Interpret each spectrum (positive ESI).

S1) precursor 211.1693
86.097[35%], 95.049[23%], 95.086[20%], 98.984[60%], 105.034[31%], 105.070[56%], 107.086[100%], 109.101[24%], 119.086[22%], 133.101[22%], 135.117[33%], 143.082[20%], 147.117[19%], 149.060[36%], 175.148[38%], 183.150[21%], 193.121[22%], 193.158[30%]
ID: Precursor loses 2 H2O to 175.148. Small ions: 135.117 C10H15+, 109.101 C8H13+, 107.086 C8H11+, 95.086 C7H11+. Formula: undetermined. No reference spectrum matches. tR 179 s.

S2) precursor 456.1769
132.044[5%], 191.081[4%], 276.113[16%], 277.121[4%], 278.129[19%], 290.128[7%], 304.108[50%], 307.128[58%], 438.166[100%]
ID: Best ion formula, uncertain: C23H26N3O7+. Estimated probability 0.79. tR 179 s.
Peaks: 132.044 C8H6NO+; 191.081 C10H11N2O2+; 276.113 C17H14N3O+; 277.121 C19H17O2+; 278.129 C17H16N3O+; 290.128 C18H16N3O+; 304.108 C18H14N3O2+; 307.128 C15H19N2O5+; 438.166 C23H24N3O6+

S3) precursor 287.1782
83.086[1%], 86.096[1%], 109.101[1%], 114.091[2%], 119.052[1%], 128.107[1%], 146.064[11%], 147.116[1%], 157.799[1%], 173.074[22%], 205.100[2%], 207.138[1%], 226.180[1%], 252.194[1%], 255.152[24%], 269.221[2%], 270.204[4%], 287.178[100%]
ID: Precursor loses CH4O to 255.152. Small ions: 109.101 C8H13+, 83.086 C6H11+. Ranked ion formulas (unconfirmed): C14H27N2O2S+ (score 0.34, explains 80%). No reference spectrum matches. tR 180 s.

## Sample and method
Sample origin: Amycolatopsis
Acquired on: Q-Exactive
Study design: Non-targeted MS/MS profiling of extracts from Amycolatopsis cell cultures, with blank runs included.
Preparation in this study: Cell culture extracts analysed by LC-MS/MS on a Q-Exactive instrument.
Material: cell culture extract
Method: Q-Exactive LC-MS/MS
Title: Amycolatopsis Extracts
Repository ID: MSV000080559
